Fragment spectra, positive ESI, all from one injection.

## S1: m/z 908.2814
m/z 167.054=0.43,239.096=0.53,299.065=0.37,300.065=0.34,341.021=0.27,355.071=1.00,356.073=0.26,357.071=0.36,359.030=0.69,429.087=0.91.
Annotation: Likely siloxane background ion. tR 833 s.

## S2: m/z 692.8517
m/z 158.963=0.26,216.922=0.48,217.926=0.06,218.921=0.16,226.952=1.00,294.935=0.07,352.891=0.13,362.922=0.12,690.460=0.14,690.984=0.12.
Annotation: Likely inorganic or metal-containing ion. tR 847 s.

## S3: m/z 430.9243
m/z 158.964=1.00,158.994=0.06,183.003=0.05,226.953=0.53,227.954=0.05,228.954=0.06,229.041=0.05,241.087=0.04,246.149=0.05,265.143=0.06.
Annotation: Likely inorganic or metal-containing ion. tR 847 s.

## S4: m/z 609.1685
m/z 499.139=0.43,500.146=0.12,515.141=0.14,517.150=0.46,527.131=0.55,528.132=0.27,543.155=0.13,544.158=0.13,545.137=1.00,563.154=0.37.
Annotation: Formula candidates: C25H29N4O14+ (100% of fragment height). tR 934 s.

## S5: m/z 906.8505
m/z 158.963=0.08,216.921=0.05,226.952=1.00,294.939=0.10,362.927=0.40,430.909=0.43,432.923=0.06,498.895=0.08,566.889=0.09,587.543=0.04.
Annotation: Best ion formula, uncertain: C57H112NO6+. Some main peaks are unassigned, so the spectrum may be mixed. tR 1214 s.

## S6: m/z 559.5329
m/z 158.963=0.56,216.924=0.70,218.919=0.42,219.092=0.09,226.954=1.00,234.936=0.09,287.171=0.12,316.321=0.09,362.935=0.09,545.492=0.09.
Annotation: Likely inorganic or metal-containing ion. A better scan would help confirm this. tR 1221 s.

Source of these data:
Species named by the depositors: Colostethus panamansis
Acquired on: maXis
Setting: ventral skin
Extract: ethyl acetate
Medium: R2A broth
Project: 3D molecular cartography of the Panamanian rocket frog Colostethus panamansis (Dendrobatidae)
